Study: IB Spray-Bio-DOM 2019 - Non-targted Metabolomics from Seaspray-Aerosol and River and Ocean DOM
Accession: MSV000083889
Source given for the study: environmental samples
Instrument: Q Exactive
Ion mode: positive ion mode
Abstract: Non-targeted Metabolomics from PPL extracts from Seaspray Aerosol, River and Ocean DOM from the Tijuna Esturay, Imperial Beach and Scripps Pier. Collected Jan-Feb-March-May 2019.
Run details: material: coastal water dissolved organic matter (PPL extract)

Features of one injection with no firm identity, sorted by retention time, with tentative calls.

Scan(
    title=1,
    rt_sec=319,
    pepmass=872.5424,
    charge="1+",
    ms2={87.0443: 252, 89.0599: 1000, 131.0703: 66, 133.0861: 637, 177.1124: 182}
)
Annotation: [M+NH4]+ of C38H78O20, probably OCCOCCOCCOCCOCCOCCOCCOCCOCCOCCOCCOCCOCCOCCOCCOCCOCCOCCOCCO. Likely class: Organooxygen compounds.
Fragment ions: 177.1124 C8H17O4+ (*CCOCCOCCOCCO) | 133.0861 C6H13O3+ (*CCOCCOCCO) | 131.0703 C6H11O3+ | 89.0599 C4H9O2+ (*CCOCCO) | 87.0443 C4H7O2+
Candidates for C38H78O20 [M+NH4]+, with the chance of each: 0.73 OCCOCCOCCOCCOCCOCCOCCOCCOCCOCCOCCOCCOCCOCCOCCOCCOCCOCCOCCO | 0.27 not listed

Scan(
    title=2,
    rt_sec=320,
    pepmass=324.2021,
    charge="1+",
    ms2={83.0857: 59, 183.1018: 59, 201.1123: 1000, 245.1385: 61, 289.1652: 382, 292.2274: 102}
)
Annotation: C14H30NO7+; most likely C14H26O7 as [M+NH4]+. No structure assigned. Much of the strong signal is not assigned to this ion.

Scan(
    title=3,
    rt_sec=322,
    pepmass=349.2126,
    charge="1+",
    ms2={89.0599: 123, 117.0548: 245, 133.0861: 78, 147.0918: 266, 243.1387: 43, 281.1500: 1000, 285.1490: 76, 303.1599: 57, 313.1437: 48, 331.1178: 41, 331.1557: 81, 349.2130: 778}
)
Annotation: Ion formula probably C19H29N2O4+.
Fragment ions: 349.2130 precursor | 303.1599 C18H23O4+ (loss of CH6N2) | 285.1490 C18H21O3+ (loss of CH8N2O) | 281.1500 C14H21N2O4+ (loss of C5H8) | 243.1387 C16H19O2+ (loss of C3H10N2O2) | 147.0918 C9H11N2+ | 117.0548 C5H9O3+

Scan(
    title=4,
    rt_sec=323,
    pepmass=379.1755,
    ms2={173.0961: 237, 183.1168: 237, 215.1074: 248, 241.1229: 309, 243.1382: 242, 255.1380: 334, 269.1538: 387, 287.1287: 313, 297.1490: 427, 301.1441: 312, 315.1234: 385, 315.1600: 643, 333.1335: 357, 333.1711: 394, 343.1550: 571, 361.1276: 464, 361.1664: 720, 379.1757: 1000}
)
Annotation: C20H27O7+; most likely C20H26O7 as [M+H]+. No structure assigned.
Fragment ions: 379.1757 precursor | 343.1550 C20H23O5+ (loss of 2 H2O) | 333.1335 C18H21O6+ (loss of C2H6O) | 315.1600 C19H23O4+ (loss of CH2O2 + H2O) | 315.1234 C18H19O5+ (loss of C2H8O2) | 301.1441 C18H21O4+ (loss of C2H6O3) | 297.1490 C19H21O3+ (loss of CH6O4) | 287.1287 C17H19O4+ (loss of C3H8O3) | 269.1538 C18H21O2+ (loss of C2H6O5) | 255.1380 C17H19O2+ (loss of C3H8O5) | 243.1382 C16H19O2+ (loss of C4H8O5) | 241.1229 C16H17O2+ (loss of C4H10O5) | 215.1074 C14H15O2+ (loss of C6H12O5) | 183.1168 C14H15+ (loss of C6H12O7) | 173.0961 C12H13O+

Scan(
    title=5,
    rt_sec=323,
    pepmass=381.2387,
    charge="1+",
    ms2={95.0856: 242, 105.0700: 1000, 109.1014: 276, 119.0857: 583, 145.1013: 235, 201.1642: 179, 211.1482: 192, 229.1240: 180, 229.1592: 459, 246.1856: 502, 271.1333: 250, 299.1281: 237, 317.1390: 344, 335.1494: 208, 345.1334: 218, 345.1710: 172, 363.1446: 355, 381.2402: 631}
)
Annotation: Low-mass fragments fit 145.1013 C11H13+, 119.0857 C9H11+, 109.1014 C8H13+, 105.0700 C8H9+, 95.0856 C7H11+. Ranked ion formulas (unconfirmed): C20H33N2O5+ (score 0.18, explains 56%).

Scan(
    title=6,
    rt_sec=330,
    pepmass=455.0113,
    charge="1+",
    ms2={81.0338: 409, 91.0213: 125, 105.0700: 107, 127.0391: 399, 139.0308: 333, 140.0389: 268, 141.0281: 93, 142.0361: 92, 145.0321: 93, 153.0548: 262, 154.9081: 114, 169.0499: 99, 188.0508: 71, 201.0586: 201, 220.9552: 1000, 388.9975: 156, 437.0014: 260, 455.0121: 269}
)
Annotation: Losses from the precursor: H2O to 437.0014. Ranked ion formulas (unconfirmed): C18H17O8P2S+ (score 0.66, explains 86%). Under C18H17O8P2S+: assigned ions: 437.0014 C18H15O7P2S+, 388.9975 C17H11O7P2+, 169.0499 C8H9O4+, 153.0548 C8H9O3+, 145.0321 C6H9O2S+, 127.0391 C6H7O3+, 105.0700 C8H9+, 91.0213 C3H7OS+, 81.0338 C5H5O+.

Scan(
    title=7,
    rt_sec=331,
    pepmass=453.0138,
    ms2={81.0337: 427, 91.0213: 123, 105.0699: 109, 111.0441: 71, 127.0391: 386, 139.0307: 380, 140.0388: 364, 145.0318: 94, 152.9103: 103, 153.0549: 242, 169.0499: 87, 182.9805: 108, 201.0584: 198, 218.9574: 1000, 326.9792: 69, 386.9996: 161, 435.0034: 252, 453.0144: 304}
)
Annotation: Losses from the precursor: H2O to 435.0034. Low-mass fragments fit 169.0499 C8H9O4+, 153.0549 C8H9O3+, 127.0391 C6H7O3+, 111.0441 C6H7O2+, 105.0699 C8H9+, 81.0337 C5H5O+.

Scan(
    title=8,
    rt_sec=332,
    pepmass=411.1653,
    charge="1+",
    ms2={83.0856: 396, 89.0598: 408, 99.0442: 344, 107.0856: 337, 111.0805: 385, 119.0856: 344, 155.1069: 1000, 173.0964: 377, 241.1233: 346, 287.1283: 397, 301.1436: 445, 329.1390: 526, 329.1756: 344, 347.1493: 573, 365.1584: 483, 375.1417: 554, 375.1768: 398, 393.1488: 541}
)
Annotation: Ion formula probably C20H27O9+.
Fragment ions: 347.1493 C19H23O6+ (loss of CH2O2 + H2O) | 329.1390 C19H21O5+ (loss of CH6O4) | 301.1436 C18H21O4+ (loss of C2H6O5) | 287.1283 C17H19O4+ (loss of C3H8O5) | 241.1233 C16H17O2+ (loss of C4H10O7) | 173.0964 C12H13O+ | 155.1069 C9H15O2+ | 119.0856 C9H11+ | 111.0805 C7H11O+ | 107.0856 C8H11+ | 99.0442 C5H7O2+ | 89.0598 C4H9O2+ | 83.0856 C6H11+
